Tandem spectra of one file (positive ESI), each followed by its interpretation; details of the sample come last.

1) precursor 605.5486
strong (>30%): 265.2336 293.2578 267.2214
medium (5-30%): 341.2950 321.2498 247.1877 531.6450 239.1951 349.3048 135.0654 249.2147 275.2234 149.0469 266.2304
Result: Ion formula C39H73O4+; adduct and structure open. A better scan would help confirm this. Much of the strong signal is not assigned to this ion. RT 3406 s.

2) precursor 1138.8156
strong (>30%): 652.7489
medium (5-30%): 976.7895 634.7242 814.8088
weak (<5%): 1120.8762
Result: Ion formula probably C60H116NO18+. A better scan would help confirm this. RT 3415 s.

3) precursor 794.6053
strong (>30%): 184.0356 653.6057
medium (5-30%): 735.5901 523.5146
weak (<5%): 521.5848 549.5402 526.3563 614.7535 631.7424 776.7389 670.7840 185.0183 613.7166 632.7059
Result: Ion formula probably C46H85NO7P+. RT 3425 s.

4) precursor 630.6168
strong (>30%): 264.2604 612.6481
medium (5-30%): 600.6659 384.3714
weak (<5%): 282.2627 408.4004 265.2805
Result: Ion formula probably C42H80NO2+. A better scan would help confirm this. Much of the strong signal is not assigned to this ion. RT 3427 s.

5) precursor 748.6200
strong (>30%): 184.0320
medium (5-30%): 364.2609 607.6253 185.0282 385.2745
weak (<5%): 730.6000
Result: Ion formula probably C42H87NO7P+. A better scan would help confirm this. RT 3405 s.

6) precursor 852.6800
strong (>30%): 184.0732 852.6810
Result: Probably PC O-42:4, C50H94NO7P, as [M+H]+. RT 3422 s.
Annotated peaks: 852.6810 C50H95NO7P+ precursor | 184.0732 C5H15NO4P+

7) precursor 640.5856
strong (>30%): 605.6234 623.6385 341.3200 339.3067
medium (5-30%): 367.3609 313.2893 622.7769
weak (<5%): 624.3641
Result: Ion formula C39H78NO5+; adduct and structure open. Much of the strong signal is not assigned to this ion. RT 3408 s.

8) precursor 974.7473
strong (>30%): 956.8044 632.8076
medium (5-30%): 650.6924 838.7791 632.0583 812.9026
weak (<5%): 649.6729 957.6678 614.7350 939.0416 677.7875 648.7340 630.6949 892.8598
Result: Ion formula probably C54H104NO13+. A better scan would help confirm this. Much of the strong signal is not assigned to this ion. RT 3398 s.

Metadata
Species: Homo sapiens
MS platform: LTQ Orbitrap Velos
Preparation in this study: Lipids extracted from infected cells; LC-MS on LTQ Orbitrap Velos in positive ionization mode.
Time: 72 h post-infection
Strain: 2B4
Dose: MOI 5
Treatment: icSARS-CoV infection
Material: cells
Method: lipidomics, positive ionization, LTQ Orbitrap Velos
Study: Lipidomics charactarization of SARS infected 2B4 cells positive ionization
